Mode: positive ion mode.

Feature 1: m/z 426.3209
145.100:5 147.119:5 159.118:6 185.133:8[C14H17+] 199.149:10 201.162:4 213.161:6 227.181:6 245.153:8 247.169:6 254.202:5 273.181:6 337.255:7 355.263:100[C24H35O2+ (loss of H9NO3)] 356.268:25 357.265:6 373.271:11 374.277:4
Best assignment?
Likely cholic acid, CC(CCC(=O)O)C1CCC2C3C(O)CC4CC(O)CCC4(C)C3CC(O)C12C or a close isomer (C24H40O5, [M+NH4]+). Class: Steroids and steroid derivatives. Another ion of the same compound would help confirm this. Observed at 336 s.

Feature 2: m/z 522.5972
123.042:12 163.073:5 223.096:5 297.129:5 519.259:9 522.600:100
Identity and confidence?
Best ion formula, uncertain: C36H76N+. Observed at 551 s.

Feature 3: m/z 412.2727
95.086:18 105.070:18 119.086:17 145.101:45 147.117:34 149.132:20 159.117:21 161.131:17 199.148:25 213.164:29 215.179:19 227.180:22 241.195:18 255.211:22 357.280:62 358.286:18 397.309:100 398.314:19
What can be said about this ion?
Low-mass fragments fit 149.132 C11H17+, 145.101 C11H13+, 119.086 C9H11+, 95.086 C7H11+. No formula scored well. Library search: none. Observed at 385 s.

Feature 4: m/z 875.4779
229.075:2 437.193:7[C24H30NaO6+] 438.198:3 459.212:2[C36H27+] 843.443:3 875.476:100[C45H72NaO15+ (precursor)]
Identity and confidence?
Likely formula C45H72O15 ([M+Na]+, ion C45H72NaO15+). Another ion of the same compound would help confirm this. Observed at 368 s.

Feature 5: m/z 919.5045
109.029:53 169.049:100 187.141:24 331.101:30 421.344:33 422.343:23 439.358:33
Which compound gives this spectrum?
Best ion formula, uncertain: C49H75O16+. Another ion of the same compound would help confirm this. Observed at 417 s.

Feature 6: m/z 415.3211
95.085:8[C7H11+] 119.084:14 121.102:9[C9H13+] 135.117:12[C10H15+] 147.117:21[C11H15+] 161.133:11 163.148:12[C12H19+] 175.148:24[C13H19+] 189.162:9 195.137:10[C12H19O2+] 201.165:17 215.180:18[C16H23+] 229.195:9[C17H25+] 261.187:9 321.258:9[C24H33+ (loss of C3H10O3)] 339.267:8[C24H35O+ (loss of C3H8O2)] 357.278:100[C24H37O2+ (loss of C3H6O)] 358.284:21
Best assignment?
[M+H-2H2O]+ of C27H46O5; a weak lead is CC(CCC(=O)OCCCO)C1CCC2C3CCC4CC(O)CCC4(C)C3CC(O)C12C or something close to it. Class: Steroids and steroid derivatives. Observed at 355 s.
Chance of each structure: CC(CCC(=O)OCCCO)C1CCC2C3CCC4CC(O)CCC4(C)C3CC(O)C12C as [M+H-2H2O]+, p=31%; CC(CCC(=O)OCCCO)C1CCC2C3C(O)CC4CC(O)CCC4(C)C3CCC12C as [M+H-2H2O]+, p=14%; C=CCOC(=O)CCC(C)C1CCC2C3CCC4CC(O)CCC4(C)C3CC(O)C12C as [M+H-H2O]+, p=7%; COCCOC(=O)CCC(C)C1CCC2C3CCC4CC(O)CCC4(C)C3CC(O)C12C as [M+H-2H2O]+, p=3%; other, p=45%

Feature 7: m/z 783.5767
145.101:3 149.132:2 215.179:3 245.154:3 309.258:56[C23H33+] 310.261:14 319.243:3 327.268:3 337.253:20[C24H33O+] 338.256:6 355.263:85[C24H35O2+] 356.266:24 357.274:6 373.274:100[C24H37O3+] 374.277:29 375.280:4 391.284:41[C24H39O4+] 392.288:11
Best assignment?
[M+H]+ of C48H78O8; a weak lead is CC(CCC(=O)O)C1CCC2C3C(O)CC4CC(OC(=O)CCC(C)C5CCC6C7C(O)CC8CC(O)CCC8(C)C7CC(O)C56C)CCC4(C)C3CCC12C or something close to it. A better scan would help confirm this. Observed at 362 s.
Chance of each structure for C48H78O8 [M+H]+: CC(CCC(=O)O)C1CCC2C3C(O)CC4CC(OC(=O)CCC(C)C5CCC6C7C(O)CC8CC(O)CCC8(C)C7CC(O)C56C)CCC4(C)C3CCC12C, p=27%; CC(CCC(=O)OC1CCC2(C)C(C1)CC(O)C1C2CC(O)C2(C)C(C(C)CCC(=O)O)CCC12)C1CCC2C3CCC4CC(O)CCC4(C)C3CC(O)C12C, p=7%; CC(CCC(=O)OC1CCC2(C)C(C1)CC(O)C1C2CC(O)C2(C)C(C(C)CCC(=O)O)CCC12)C1CCC2C3C(O)CC4CC(O)CCC4(C)C3CCC12C, p=5%; other, p=61%

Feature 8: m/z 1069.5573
127.039:8[C6H7O3+] 129.055:6[C6H9O3+] 141.017:7[C6H5O4+] 145.050:28[C6H9O4+] 189.163:5[C14H21+] 201.163:7[C15H21+] 205.159:6[C14H21O+] 217.194:12[C16H25+] 365.319:5[C27H41+] 405.351:18[C30H45+] 406.361:6 423.363:100[C30H47O+] 424.365:31 441.372:6[C30H49O2+] 567.407:13 581.383:8 599.395:9[C36H55O7+] 600.402:6
Best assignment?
Likely Soyasaponin bg, CC1=C(O)C(=O)CC(OC2CC(C)(C)CC3C4=CCC5C6(C)CCC(OC7OC(C(=O)O)C(O)C(O)C7OC7OC(CO)C(O)C(O)C7OC7OC(C)C(O)C(O)C7O)C(C)(CO)C6CCC5(C)C4(C)CCC23C)O1 or a close isomer (C54H84O21, [M+H]+). Observed at 355 s.
Chance of each structure for C54H84O21 [M+H]+: Soyasaponin bg, CC1=C(O)C(=O)CC(OC2CC(C)(C)CC3C4=CCC5C6(C)CCC(OC7OC(C(=O)O)C(O)C(O)C7OC7OC(CO)C(O)C(O)C7OC7OC(C)C(O)C(O)C7O)C(C)(CO)C6CCC5(C)C4(C)CCC23C)O1, p=72%; other, p=28%

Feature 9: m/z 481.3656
95.086:25[C7H11+] 109.102:20[C8H13+] 135.118:22[C10H15+] 149.132:23[C11H17+] 161.133:26[C12H17+] 163.148:37[C12H19+] 165.092:17 175.150:26 177.166:20 187.152:18 189.164:22[C14H21+] 201.164:20[C15H21+] 203.179:30[C15H23+] 215.178:30 221.191:26[C15H25O+] 229.196:30 423.362:31[C30H47O+ (loss of H3NaO2)] 481.367:100[C30H50NaO3+ (precursor)]
Best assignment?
Likely formula C30H50O3 ([M+Na]+, ion C30H50NaO3+). Observed at 458 s.

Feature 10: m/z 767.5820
135.117:3 149.132:4 175.149:4[C13H19+] 215.181:3 261.183:3 309.257:4[C23H33+] 321.258:4 339.269:14 340.271:5 343.261:3 355.264:7[C24H35O2+] 357.279:100[C24H37O2+] 358.282:24 359.288:3 373.274:10[C24H37O3+] 375.289:5[C24H39O3+] 376.293:3 391.283:3
Which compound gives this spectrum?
[M+H]+ of C48H78O7; a weak lead is CC(CCC(=O)OC1CCC2(C)C(CCC3C2CC(O)C2(C)C(C(C)CCC(=O)O)CCC32)C1)C1CCC2C3CCC4CC(O)CCC4(C)C3CC(O)C12C or something close to it. Class: Steroids and steroid derivatives. Observed at 360 s.
Chance of each structure for C48H78O7 [M+H]+: CC(CCC(=O)OC1CCC2(C)C(C1)CC(O)C1C2CCC2(C)C(C(C)CCC(=O)O)CCC12)C1CCC2C3C(O)CC4CC(O)CCC4(C)C3CCC12C, p=12%; CC(CCC(=O)OC1CCC2(C)C(CCC3C2CC(O)C2(C)C(C(C)CCC(=O)O)CCC32)C1)C1CCC2C3CCC4CC(O)CCC4(C)C3CC(O)C12C, p=8%; CC(CCC(=O)O)C1CCC2C3C(O)CC4CC(OC(=O)CCC(C)C5CCC6C7CCC8CC(O)CCC8(C)C7CC(O)C56C)CCC4(C)C3CCC12C, p=3%; CC(CCC(=O)OC1CCC2(C)C(C1)CC(O)C1C2CCC2(C)C(C(C)CCC(=O)O)CCC12)C1CCC2C3CC(O)C4CC(O)CCC4(C)C3CCC12C, p=3%; CC(CCC(=O)OC1CC2CC(O)CCC2(C)C2CCC3(C)C(C(C)CCC(=O)O)CCC3C12)C1CCC2C3C(O)CC4CC(O)CCC4(C)C3CCC12C, p=3%; other, p=71%

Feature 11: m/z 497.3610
109.101:37[C8H13+] 133.101:43[C10H13+] 147.118:37 159.115:57 161.131:55 173.133:43[C13H17+] 175.149:92[C13H19+] 177.163:48[C13H21+] 187.148:55[C14H19+] 189.165:36 201.161:61 205.158:100[C14H21O+] 215.179:74[C16H23+] 219.175:43 233.190:63[C16H25O+] 421.348:46 439.357:48[C30H47O2+ (loss of C2H2O2)] 497.361:70[C32H49O4+ (precursor)]
What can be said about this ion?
Best ion formula, uncertain: C32H49O4+. A better scan would help confirm this. Observed at 373 s.

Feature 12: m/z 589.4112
95.085:14[C7H11+] 135.117:14[C10H15+] 147.116:14 149.134:16 161.133:14 175.148:13[C13H19+] 180.102:68 201.161:23 215.181:13 219.175:24[C15H23O+] 221.188:14 245.189:14[C17H25O+] 303.170:27 343.165:16 421.347:100[C30H45O+] 422.349:30 439.357:43[C30H47O2+] 440.360:14
Best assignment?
Likely formula C35H56O7 ([M+H]+, ion C35H57O7+). A better scan would help confirm this. Observed at 349 s.

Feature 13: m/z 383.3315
95.086:31[C7H11+] 107.085:30[C8H11+] 119.087:21 121.101:36[C9H13+] 135.117:20[C10H15+] 149.131:35[C11H17+] 159.116:24[C12H15+] 161.133:26[C12H17+] 163.148:100[C12H19+] 175.147:42[C13H19+] 177.165:16[C13H21+] 189.165:31[C14H21+] 201.165:21[C15H21+] 203.181:23 215.179:20[C16H23+] 229.195:14[C17H25+] 365.322:16 383.330:17
Identity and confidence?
Likely formula C27H42O ([M+H]+, ion C27H43O+). Observed at 456 s.

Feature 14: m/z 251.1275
97.993:2 107.085:2 117.068:2 121.029:4 135.044:25[C8H7O2+] 136.050:3 139.038:26 140.044:3 146.103:2 153.054:48[C8H9O3+ (loss of C6H10O)] 154.057:7 155.057:3 191.109:3 209.116:100[C12H17O3+ (loss of C2H2O)] 210.117:11
Identity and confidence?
Best ion formula, uncertain: C14H19O4+. The call may need more than this one scan. Observed at 350 s.

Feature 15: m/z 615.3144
146.058:5[C7H9NNaO+] 180.102:3 190.084:3 202.083:45[C10H13NNaO2+] 203.088:6 281.162:4[C16H22N2NaO+] 303.169:2 313.152:100[C16H22N2NaO3+] 314.155:19 325.152:44[C17H22N2NaO3+] 326.156:11 367.162:3 490.232:9 491.236:3 511.206:3 529.214:3 615.314:35[C33H44N4NaO6+ (precursor)]
What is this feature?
Likely Urobilinogen, CCC1=C(C)C(Cc2[nH]c(Cc3[nH]c(CC4NC(=O)C(C)=C4CC)c(C)c3CCC(=O)O)c(CCC(=O)O)c2C)NC1=O (C33H44N4O6, [M+Na]+). Class: Tetrapyrroles and derivatives. Observed at 341 s.
Chance of each structure for C33H44N4O6 [M+Na]+: Urobilinogen, CCC1=C(C)C(Cc2[nH]c(Cc3[nH]c(CC4NC(=O)C(C)=C4CC)c(C)c3CCC(=O)O)c(CCC(=O)O)c2C)NC1=O, p=72%; CCC1=C(C)C(Cc2[nH]c(Cc3[nH]c(CC4NC(=O)C(CC)=C4C)c(C)c3CCC(=O)O)c(CCC(=O)O)c2C)NC1=O, p=8%; other, p=20%

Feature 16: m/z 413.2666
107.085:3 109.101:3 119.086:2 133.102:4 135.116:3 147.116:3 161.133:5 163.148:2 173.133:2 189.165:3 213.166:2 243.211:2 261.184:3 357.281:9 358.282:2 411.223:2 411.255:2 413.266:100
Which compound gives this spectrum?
Likely formula C24H38O4 ([M+Na]+, ion C24H38NaO4+). Observed at 350 s.

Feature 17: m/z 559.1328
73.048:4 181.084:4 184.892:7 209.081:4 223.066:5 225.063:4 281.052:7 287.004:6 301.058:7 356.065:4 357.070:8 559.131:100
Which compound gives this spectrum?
Likely siloxane background ion. A better scan would help confirm this. Observed at 520 s.

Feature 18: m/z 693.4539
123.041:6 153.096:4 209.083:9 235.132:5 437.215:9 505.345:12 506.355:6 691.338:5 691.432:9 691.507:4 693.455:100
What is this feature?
The ion is C37H66NaO10+. A better scan would help confirm this. Observed at 553 s.

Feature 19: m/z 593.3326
124.075:6[C7H10NO+] 180.102:100[C10H14NO2+] 181.105:11 303.170:54[C17H23N2O3+] 304.173:11 343.165:13[C19H23N2O4+] 344.172:10 468.249:10[C26H34N3O5+] 469.252:3
What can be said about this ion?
Tentatively Urobilinogen, CCC1=C(C)C(Cc2[nH]c(Cc3[nH]c(CC4NC(=O)C(C)=C4CC)c(C)c3CCC(=O)O)c(CCC(=O)O)c2C)NC1=O (C33H44N4O6, [M+H]+). Class: Tetrapyrroles and derivatives. Observed at 340 s.
Chance of each structure for C33H44N4O6 [M+H]+: Urobilinogen, CCC1=C(C)C(Cc2[nH]c(Cc3[nH]c(CC4NC(=O)C(C)=C4CC)c(C)c3CCC(=O)O)c(CCC(=O)O)c2C)NC1=O, p=65%; CCC1=C(C)C(Cc2[nH]c(Cc3[nH]c(CC4NC(=O)C(CC)=C4C)c(C)c3CCC(=O)O)c(CCC(=O)O)c2C)NC1=O, p=6%; other, p=29%

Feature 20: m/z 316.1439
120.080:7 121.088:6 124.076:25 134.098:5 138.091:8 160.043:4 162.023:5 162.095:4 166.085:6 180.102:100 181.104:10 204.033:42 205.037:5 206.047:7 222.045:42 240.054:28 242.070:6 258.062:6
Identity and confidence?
Likely calcium adduct ion: CaC13H26NO5+. Observed at 345 s.

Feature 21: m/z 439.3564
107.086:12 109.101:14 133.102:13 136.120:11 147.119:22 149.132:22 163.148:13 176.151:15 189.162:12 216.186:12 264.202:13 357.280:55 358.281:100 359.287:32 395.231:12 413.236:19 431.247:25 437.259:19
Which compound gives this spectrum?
The ion is C30H47O2+. A better scan would help confirm this. Much of the strong signal is not assigned to this ion. Observed at 356 s.

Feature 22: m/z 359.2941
81.070:22[C6H9+] 93.070:27[C7H9+] 95.085:46[C7H11+] 107.085:60[C8H11+] 109.101:38[C8H13+] 119.086:19[C9H11+] 121.101:75[C9H13+] 133.101:31[C10H13+] 135.116:100[C10H15+] 147.116:35[C11H15+] 149.132:82[C11H17+] 161.133:21 163.149:56 175.148:24[C13H19+] 177.163:22[C13H21+] 181.123:21[C11H17O2+] 189.163:19[C14H21+] 359.293:26[C24H39O2+ (precursor)]
What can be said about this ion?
Tentatively Lithocholic acid, CC(CCC(=O)O)C1CCC2C3CCC4CC(O)CCC4(C)C3CCC12C (C24H40O3, [M+H-H2O]+). Observed at 434 s.
Chance of each structure for C24H40O3 [M+H-H2O]+: Lithocholic acid, CC(CCC(=O)O)C1CCC2C3CCC4CC(O)CCC4(C)C3CCC12C, p=60%; CC(CCC(=O)O)C1CCC2C3CCC4CCCC(O)C4(C)C3CCC12C, p=4%; 7alpha-Hydroxy-5beta-cholan-24-oic Acid, CC(CCC(=O)O)C1CCC2C3C(O)CC4CCCCC4(C)C3CCC12C, p=3%; other, p=33%

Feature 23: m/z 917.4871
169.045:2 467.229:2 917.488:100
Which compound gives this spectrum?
Best ion formula, uncertain: C47H74NaO16+. A better scan would help confirm this. Observed at 392 s.

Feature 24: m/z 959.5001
109.028:2[C6H5O2+] 169.049:2[C8H9O4+] 170.054:1 331.103:1[C14H19O9+] 332.107:1 458.221:1 485.123:1[C28H21O8+] 488.743:1 956.447:1 956.495:1 957.016:1 957.486:1 959.497:100[C49H76NaO17+ (precursor)]
What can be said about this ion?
Likely formula C49H76O17 ([M+Na]+, ion C49H76NaO17+). Another ion of the same compound would help confirm this. Observed at 415 s.

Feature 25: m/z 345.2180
146.061:23[C9H8NO+] 147.056:19[C8H7N2O+] 161.070:11[C9H9N2O+] 162.055:12[C9H8NO2+] 172.039:9[C10H6NO2+] 180.102:32[C10H14NO2+] 184.077:15 185.075:8 187.085:6 204.033:7 206.069:17[C10H10N2O3+•] 216.065:9[C12H10NO3+] 219.077:15[C11H11N2O3+] 284.202:36 285.196:100[C18H25N2O+ (loss of C2H4O2)] 286.200:15 329.118:8 345.215:31[C20H29N2O3+ (precursor)]
Annotation?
Likely formula C20H28N2O3 ([M+H]+, ion C20H29N2O3+). A better scan would help confirm this. Observed at 343 s.

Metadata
Organism or sample type: Acinonyx jubatus
Instrument: maXis
Run details: health: healthy; method: C18 positive ESI maXis; time: Pre-transition; material: feces; treatment: diet change to new meat diet
Dataset: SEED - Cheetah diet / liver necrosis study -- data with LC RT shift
